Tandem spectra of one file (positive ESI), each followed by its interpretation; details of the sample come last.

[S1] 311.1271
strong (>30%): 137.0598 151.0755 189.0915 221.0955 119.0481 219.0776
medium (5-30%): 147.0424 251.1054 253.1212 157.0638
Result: Losses from the precursor: C2H4O2 to 251.1054. Fragments with one fitting formula: 151.0755 C9H11O2+, 137.0598 C8H9O2+. Observed at 3.8 min.

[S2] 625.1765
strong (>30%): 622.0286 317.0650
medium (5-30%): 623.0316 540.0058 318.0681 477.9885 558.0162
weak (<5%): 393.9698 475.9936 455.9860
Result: Composition C28H33O16+; not identified further. Some main peaks are unassigned, so the spectrum may be mixed. Observed at 3.9 min.

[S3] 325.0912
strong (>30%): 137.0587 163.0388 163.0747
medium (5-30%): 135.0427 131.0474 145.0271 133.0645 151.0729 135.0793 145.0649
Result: Ion formula probably C15H17O8+. Observed at 3.9 min.

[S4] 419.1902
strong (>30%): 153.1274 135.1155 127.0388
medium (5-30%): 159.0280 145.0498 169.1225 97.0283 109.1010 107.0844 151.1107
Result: C19H31O10+; most likely C19H30O10 as [M+H]+. No structure assigned. Observed at 3.9 min.
Candidates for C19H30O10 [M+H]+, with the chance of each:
- 0.13 CC(C)C1=CC(OC2OC(COC(=O)CC(=O)O)C(O)C(O)C2O)C(C)(O)CC1
- 0.05 CC(C)C1=C(OC2OC(COC(=O)CC(=O)O)C(O)C(O)C2O)CC(C)(O)CC1
- 0.82 other

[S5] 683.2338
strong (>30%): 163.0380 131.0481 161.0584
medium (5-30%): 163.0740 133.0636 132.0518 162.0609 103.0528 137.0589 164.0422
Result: C35H39O14+; most likely C35H38O14 as [M+H]+. No structure assigned. Observed at 4.0 min.

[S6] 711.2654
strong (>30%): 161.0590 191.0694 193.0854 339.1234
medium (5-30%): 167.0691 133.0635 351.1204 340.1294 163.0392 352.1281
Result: Main product ions: 351.1204 C21H19O5+, 193.0854 C11H13O3+, 191.0694 C11H11O3+, 167.0691 C9H11O3+, 161.0590 C10H9O2+, 133.0635 C9H9O+. Ion formula probably C37H43O14+. Observed at 4.3 min.

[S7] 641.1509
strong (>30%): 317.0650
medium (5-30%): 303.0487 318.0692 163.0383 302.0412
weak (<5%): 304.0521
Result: C31H29O15+; most likely C31H29O15 as [M]+. No structure assigned. Likely class: Flavonoids. Observed at 4.3 min.
Candidates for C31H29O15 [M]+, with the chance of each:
- 0.46 COc1cc(-c2[o+]c3cc(O)cc(O)c3cc2OC2OC(COC(=O)C=Cc3ccc(O)c(O)c3)C(O)C(O)C2O)cc(O)c1O
- 0.54 other

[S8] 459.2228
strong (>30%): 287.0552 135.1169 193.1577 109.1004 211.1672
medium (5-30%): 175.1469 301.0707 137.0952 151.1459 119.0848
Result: Assigned ions: 193.1577 C13H21O+, 135.1169 C10H15+, 109.1004 C8H13+. C22H35O10+; most likely C22H34O10 as [M+H]+. No structure assigned. Observed at 4.3 min.
Candidates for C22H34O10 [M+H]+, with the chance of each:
- 0.47 CC1=CC(=O)CC(C)(C)C1CCC(C)OC1OC(COC(=O)CC(=O)O)C(O)C(O)C1O
- 0.53 other

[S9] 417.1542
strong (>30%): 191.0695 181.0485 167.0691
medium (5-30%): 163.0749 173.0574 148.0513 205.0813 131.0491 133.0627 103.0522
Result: Fragment formulas: 191.0695 C11H11O3+, 181.0485 C9H9O4+, 167.0691 C9H11O3+. Ion formula probably C22H25O8+. Observed at 4.3 min.

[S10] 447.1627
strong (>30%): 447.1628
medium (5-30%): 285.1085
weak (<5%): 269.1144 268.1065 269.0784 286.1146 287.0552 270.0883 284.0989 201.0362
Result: C21H28NaO9+; most likely C21H28O9 as [M+Na]+. No structure assigned. Observed at 4.3 min.

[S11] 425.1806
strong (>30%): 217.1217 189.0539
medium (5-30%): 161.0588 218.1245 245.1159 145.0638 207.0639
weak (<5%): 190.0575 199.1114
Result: Assigned ions: 245.1159 C15H17O3+, 217.1217 C14H17O2+, 207.0639 C11H11O4+, 189.0539 C11H9O3+, 161.0588 C10H9O2+, 145.0638 C10H9O+. Ion formula probably C21H29O9+. Observed at 4.3 min.

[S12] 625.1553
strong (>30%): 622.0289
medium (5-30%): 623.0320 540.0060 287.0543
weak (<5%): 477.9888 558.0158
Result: Composition C31H29O14+; not identified further. This scan alone may not settle the call. Some main peaks are unassigned, so the spectrum may be mixed. Observed at 4.4 min.

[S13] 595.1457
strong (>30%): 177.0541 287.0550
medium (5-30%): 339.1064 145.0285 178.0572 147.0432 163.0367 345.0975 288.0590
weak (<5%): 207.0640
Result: Ion formula probably C30H27O13+. Observed at 4.6 min.
Candidates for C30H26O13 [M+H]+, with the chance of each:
- 0.13 COc1cc(C=CC(=O)OCC2(O)COC(Oc3c(-c4ccc(O)cc4)oc4cc(O)cc(O)c4c3=O)C2O)ccc1O
- 0.87 other

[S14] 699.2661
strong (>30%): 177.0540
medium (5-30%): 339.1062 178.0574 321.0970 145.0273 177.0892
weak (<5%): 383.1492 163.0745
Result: Fragments: 339.1062 C16H19O8+, 321.0970 C16H17O7+, 177.0540 C10H9O3+, 145.0273 C9H5O2+. Tentatively COc1cc(C=CC(=O)OCC2OC(Oc3ccc(CC4COC(c5ccc(O)c(OC)c5)C4CO)cc3OC)C(O)C(O)C2O)ccc1O or a related isomer (C36H42O14, [M+H]+). Likely class: Lignan glycosides. Observed at 4.7 min.
Candidates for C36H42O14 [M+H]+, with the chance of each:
- 0.10 COc1cc(C=CC(=O)OCC2OC(OCC3C(Cc4ccc(O)c(OC)c4)COC3c3ccc(O)c(OC)c3)C(O)C(O)C2O)ccc1O
- 0.07 COc1cc(C=CC(=O)OCC2OC(OCC3C(CO)Cc4cc(OC)c(O)cc4C3c3ccc(O)c(OC)c3)C(O)C(O)C2O)ccc1O (in silico)
- 0.05 COc1cc(C=CC(=O)OCC2OC(Oc3ccc(CC4COC(c5ccc(O)c(OC)c5)C4CO)cc3OC)C(O)C(O)C2O)ccc1O
- 0.78 other

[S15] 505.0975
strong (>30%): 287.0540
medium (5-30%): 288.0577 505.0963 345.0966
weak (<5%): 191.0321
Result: Candidate ion formulas, none certain: C21H22NaO13+ (100% of fragment height). Observed at 4.8 min.

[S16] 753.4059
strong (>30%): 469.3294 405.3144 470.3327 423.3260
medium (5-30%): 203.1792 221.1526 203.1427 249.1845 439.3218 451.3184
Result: Ion formula probably C39H61O14+. Observed at 5.1 min.

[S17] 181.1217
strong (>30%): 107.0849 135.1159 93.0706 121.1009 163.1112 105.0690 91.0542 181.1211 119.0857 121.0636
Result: Fragment formulas: 135.1159 C10H15+, 107.0849 C8H11+. Likely Dihydroactinidiolide, CC1(C)CCCC2(C)OC(=O)C=C12 (C11H16O2, [M+H]+). Likely class: Benzofurans. Observed at 5.2 min.
Candidates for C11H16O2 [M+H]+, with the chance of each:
- 0.80 Dihydroactinidiolide, CC1(C)CCCC2(C)OC(=O)C=C12
- 0.20 other

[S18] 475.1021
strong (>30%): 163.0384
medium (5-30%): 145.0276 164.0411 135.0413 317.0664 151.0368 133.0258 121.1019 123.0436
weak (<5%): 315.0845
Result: C26H19O9+; most likely C26H18O9 as [M+H]+. No structure assigned. Observed at 5.3 min.

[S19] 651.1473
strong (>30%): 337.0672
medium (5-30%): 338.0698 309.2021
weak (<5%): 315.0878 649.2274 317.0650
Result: Ion formula probably C34H28NaO12+. Observed at 5.5 min.

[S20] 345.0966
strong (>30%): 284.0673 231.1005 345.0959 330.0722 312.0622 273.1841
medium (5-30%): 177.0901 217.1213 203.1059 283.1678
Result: Ion formula probably C18H17O7+. This scan alone may not settle the call. Observed at 5.5 min.
Candidates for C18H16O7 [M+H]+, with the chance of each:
- 0.33 Xanthomicrol, COc1c(OC)c(O)c2c(=O)cc(-c3ccc(O)cc3)oc2c1OC
- 0.67 other

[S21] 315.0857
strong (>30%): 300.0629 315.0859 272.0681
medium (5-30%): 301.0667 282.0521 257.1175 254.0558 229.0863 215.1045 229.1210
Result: C17H15O6+; most likely C17H14O6 as [M+H]+. No structure assigned. Observed at 5.9 min.

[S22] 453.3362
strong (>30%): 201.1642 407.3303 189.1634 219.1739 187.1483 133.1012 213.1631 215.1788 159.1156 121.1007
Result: Fragments: 407.3303 C29H43O+, 189.1634 C14H21+. Composition C30H45O3+; not identified further. Likely class: Prenol lipids. Observed at 6.1 min.

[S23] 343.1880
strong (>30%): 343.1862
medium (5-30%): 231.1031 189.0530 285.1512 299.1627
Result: Ion formula probably C19H28NaO4+. Observed at 6.4 min.

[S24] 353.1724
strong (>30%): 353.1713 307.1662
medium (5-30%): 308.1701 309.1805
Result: C20H26NaO4+; most likely C20H26O4 as [M+Na]+. No structure assigned. Observed at 6.6 min.

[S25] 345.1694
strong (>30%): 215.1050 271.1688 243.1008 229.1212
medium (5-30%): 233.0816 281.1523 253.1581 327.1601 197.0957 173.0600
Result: Assigned ions: 271.1688 C18H23O2+, 215.1050 C14H15O2+. C20H25O5+; most likely C20H24O5 as [M+H]+. No structure assigned. Observed at 6.8 min.
Candidates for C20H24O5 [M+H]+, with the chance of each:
- 0.40 Galdosol, CC(C)c1cc2c(c(O)c1O)C13CCCC(C)(C)C1C(OC3=O)C2=O
- 0.05 Coleon-U-quinone, CC(C)C1=C(O)C2=C(C(=O)C1=O)C1(C)CCCC(C)(C)C1=C(O)C2=O
- 0.55 other

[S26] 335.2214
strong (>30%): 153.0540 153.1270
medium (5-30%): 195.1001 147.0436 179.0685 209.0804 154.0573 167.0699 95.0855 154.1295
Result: C20H31O4+; most likely C20H30O4 as [M+H]+. No structure assigned. Observed at 6.9 min.

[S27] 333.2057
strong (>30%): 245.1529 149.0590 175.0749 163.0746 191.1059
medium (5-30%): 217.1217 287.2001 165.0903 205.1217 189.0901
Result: [M+H]+ of C20H28O4; probably Carnosic acid, CC(C)c1cc2c(c(O)c1O)C1(C(=O)O)CCCC(C)(C)C1CC2 or a near isomer. Likely class: Prenol lipids. Observed at 7.1 min.
Candidates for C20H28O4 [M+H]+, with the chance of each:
- 0.31 Carnosic acid, CC(C)c1cc2c(c(O)c1O)C1(C(=O)O)CCCC(C)(C)C1CC2
- 0.09 CC(C)c1cc(O)c2c(c1O)CCC1C(C)(C)CCCC21C(=O)O
- 0.09 CC(C)c1cc2c(c(O)c1O)C1(OC=O)CCCC(C)(C)C1CC2
- 0.51 other

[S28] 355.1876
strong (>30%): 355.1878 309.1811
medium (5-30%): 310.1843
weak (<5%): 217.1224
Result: Main product ions: 309.1811 C19H26NaO2+, 217.1224 C14H17O2+. C20H28NaO4+; most likely C20H28O4 as [M+Na]+. No structure assigned. Observed at 7.2 min.
Candidates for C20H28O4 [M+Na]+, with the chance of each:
- 0.24 Marrubiin, CC1CC2OC(=O)C3(C)CCCC(C)(C23)C1(O)CCc1ccoc1
- 0.76 other

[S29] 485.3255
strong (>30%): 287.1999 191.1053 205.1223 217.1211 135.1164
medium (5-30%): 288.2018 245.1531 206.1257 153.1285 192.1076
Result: Fragment formulas: 287.1999 C19H27O2+, 191.1053 C12H15O2+. Ion formula probably C30H45O5+. Observed at 7.4 min.

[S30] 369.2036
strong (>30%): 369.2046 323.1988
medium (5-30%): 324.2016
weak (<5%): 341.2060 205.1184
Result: Ion formula probably C21H30NaO4+. Observed at 7.5 min.

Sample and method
Source given for the study: food metagenome
MS platform: maXis
Food source: plant
Method: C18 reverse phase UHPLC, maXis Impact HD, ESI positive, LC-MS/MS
Material: dried rosemary
Extract: ethanol-water (19:1)
Data set: GFOP - Food - Italy - Italy plate1
